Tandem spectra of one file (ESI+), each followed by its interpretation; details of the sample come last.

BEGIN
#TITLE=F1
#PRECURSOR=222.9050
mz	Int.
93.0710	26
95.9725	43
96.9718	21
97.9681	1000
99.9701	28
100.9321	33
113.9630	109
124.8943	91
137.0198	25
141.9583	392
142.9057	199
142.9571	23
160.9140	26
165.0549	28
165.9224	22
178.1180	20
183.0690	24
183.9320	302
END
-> Likely inorganic or metal-containing ion. Estimated probability 0.80. Observed at 3.3 min.

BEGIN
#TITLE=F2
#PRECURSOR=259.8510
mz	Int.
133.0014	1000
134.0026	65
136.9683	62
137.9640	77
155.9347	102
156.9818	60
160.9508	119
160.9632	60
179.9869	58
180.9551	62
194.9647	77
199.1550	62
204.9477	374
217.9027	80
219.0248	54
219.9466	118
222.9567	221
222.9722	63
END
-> Likely inorganic or metal-containing ion. Estimated probability 0.65. Observed at 2.3 min.

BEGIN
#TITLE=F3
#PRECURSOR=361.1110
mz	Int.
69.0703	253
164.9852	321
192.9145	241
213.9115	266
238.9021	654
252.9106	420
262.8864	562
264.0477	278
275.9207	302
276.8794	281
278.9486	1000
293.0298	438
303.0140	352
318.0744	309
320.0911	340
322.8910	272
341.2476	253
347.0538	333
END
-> Formula: undetermined. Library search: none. Observed at 3.6 min.

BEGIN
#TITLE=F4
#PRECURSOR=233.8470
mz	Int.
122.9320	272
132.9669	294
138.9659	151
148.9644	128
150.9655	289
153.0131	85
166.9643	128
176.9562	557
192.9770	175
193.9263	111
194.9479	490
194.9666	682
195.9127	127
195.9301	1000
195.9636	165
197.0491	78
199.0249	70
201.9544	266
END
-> Likely inorganic or metal-containing ion. Estimated probability 0.65. Observed at 2.9 min.

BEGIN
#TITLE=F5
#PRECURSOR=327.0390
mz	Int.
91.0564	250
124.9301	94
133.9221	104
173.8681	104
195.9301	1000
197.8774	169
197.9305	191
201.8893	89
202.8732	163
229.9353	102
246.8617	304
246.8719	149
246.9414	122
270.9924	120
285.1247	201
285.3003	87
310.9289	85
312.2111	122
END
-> Likely inorganic or metal-containing ion. Estimated probability 0.65. Observed at 3.3 min.

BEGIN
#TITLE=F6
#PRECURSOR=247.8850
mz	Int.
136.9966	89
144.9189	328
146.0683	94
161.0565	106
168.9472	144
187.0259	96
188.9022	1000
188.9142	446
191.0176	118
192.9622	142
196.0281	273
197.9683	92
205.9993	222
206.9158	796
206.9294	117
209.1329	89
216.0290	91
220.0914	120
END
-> Tentative composition C4HCl2KN3OS+. Much of the strong signal is not assigned to this ion. Observed at 3.5 min.

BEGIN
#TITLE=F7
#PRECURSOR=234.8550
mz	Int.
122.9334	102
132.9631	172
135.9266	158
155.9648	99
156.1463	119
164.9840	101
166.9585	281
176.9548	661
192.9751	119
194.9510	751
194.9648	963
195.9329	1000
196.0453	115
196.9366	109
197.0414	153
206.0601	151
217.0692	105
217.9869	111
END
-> Likely inorganic or metal-containing ion. Estimated probability 0.65. Observed at 3.3 min.

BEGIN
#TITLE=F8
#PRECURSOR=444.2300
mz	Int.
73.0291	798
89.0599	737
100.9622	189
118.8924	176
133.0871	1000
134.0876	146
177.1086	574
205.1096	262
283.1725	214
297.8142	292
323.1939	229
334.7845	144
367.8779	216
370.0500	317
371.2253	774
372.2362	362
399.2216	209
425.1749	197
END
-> Formula: undetermined. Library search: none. Observed at 3.7 min.

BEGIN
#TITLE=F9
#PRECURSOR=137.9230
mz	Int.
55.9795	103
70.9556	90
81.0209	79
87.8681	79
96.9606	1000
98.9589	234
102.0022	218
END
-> Likely inorganic or metal-containing ion. Estimated probability 0.65. Observed at 2.7 min.

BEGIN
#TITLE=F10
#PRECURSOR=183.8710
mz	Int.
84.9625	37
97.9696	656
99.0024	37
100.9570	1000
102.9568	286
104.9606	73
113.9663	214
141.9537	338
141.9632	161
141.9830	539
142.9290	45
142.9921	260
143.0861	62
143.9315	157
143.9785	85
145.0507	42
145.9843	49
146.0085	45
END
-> Likely inorganic or metal-containing ion. Estimated probability 0.80. Observed at 3.3 min.

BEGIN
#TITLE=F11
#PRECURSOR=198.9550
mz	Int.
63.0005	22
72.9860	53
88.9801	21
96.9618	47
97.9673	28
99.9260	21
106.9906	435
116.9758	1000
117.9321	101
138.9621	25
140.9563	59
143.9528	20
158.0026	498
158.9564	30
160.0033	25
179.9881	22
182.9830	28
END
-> Reads as calcium adduct ion (CaC6H2NO3Na+). Estimated probability 0.64. Observed at 2.5 min.

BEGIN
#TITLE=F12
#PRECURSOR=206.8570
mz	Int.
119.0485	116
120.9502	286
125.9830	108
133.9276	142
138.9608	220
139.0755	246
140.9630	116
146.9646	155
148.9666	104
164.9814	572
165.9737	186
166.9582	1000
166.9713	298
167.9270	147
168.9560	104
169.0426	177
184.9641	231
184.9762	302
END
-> Likely inorganic or metal-containing ion. Estimated probability 0.65. Observed at 2.6 min.

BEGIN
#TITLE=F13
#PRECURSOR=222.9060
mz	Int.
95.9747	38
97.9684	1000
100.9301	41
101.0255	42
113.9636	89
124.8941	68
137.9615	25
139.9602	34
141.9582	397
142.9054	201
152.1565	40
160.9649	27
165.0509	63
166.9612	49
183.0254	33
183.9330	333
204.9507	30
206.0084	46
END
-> Likely inorganic or metal-containing ion. Estimated probability 0.80. Observed at 2.3 min.

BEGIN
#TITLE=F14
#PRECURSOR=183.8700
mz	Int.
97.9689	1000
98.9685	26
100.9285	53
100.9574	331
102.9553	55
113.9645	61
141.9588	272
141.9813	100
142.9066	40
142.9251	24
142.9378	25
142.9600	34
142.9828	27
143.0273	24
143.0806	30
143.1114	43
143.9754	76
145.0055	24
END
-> Likely inorganic or metal-containing ion. Estimated probability 0.80. Observed at 2.3 min.

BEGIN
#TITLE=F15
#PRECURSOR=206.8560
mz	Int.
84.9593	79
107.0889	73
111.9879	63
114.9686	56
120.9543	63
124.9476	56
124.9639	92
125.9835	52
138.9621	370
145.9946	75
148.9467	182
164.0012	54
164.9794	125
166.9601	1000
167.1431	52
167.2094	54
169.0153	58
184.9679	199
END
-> Likely inorganic or metal-containing ion. Estimated probability 0.65. Observed at 3.1 min.

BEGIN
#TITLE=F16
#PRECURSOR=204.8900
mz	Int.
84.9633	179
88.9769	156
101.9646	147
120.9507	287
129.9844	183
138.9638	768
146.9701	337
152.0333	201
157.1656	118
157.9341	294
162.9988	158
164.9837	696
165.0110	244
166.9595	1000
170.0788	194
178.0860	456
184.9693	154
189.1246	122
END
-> Likely inorganic or metal-containing ion. Estimated probability 0.65. Observed at 2.7 min.

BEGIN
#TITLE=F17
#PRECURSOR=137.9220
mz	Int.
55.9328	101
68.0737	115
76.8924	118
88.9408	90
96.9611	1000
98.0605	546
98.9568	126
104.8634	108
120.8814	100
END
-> Likely inorganic or metal-containing ion. Estimated probability 0.65. Observed at 3.2 min.

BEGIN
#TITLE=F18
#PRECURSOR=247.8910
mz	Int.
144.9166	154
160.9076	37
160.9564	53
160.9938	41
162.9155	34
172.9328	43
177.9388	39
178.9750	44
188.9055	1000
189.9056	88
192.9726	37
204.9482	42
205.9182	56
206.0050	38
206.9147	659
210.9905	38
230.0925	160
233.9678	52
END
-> Likely inorganic or metal-containing ion. Estimated probability 0.80. Observed at 2.4 min.

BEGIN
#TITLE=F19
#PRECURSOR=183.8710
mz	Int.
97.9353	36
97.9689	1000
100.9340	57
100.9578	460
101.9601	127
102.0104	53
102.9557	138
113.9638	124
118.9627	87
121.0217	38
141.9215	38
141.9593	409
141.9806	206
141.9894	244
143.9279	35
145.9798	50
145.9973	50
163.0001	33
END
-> Likely inorganic or metal-containing ion. Estimated probability 0.80. Observed at 2.8 min.

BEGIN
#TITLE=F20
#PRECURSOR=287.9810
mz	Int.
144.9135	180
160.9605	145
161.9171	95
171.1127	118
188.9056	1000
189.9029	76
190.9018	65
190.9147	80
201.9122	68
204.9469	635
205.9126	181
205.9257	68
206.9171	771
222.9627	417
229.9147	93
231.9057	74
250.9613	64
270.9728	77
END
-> Likely inorganic or metal-containing ion. Estimated probability 0.65. Observed at 3.5 min.

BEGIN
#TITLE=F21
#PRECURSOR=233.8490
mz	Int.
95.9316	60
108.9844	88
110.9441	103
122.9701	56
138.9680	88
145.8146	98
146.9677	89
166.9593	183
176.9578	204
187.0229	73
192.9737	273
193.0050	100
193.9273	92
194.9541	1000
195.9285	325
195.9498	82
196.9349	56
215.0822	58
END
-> Tentative composition C4BrCl2NNa+. Much of the strong signal is not assigned to this ion. Observed at 2.4 min.

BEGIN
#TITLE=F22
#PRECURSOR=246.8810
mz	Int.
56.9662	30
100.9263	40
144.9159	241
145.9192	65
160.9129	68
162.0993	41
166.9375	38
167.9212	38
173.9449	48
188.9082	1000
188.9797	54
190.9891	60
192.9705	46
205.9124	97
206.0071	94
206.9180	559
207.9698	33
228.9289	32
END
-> Likely inorganic or metal-containing ion. Estimated probability 0.80. Observed at 2.8 min.

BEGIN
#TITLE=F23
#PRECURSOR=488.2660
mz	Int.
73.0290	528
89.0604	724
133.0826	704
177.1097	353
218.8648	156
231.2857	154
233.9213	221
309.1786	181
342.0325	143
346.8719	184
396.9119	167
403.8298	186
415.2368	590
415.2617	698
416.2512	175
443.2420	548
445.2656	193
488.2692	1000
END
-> Formula: undetermined. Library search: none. Observed at 3.7 min.

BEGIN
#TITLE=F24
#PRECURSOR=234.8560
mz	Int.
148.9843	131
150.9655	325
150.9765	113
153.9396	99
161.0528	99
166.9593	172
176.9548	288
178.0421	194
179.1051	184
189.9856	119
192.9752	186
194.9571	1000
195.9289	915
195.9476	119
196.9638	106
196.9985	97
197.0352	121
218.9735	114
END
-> Likely inorganic or metal-containing ion. Estimated probability 0.65. Observed at 2.7 min.

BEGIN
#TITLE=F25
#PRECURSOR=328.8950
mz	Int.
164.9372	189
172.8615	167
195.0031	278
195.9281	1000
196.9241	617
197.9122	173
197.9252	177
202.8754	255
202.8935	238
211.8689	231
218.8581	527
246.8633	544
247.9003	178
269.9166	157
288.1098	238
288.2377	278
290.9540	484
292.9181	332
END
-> Likely inorganic or metal-containing ion. Estimated probability 0.65. Observed at 3.4 min.

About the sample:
Source given for the study: Lecanicillium psalliotae
MS platform: Xevo TQ MS
Strain: H35
Study: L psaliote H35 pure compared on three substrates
Keywords: Hyperparasite fungi
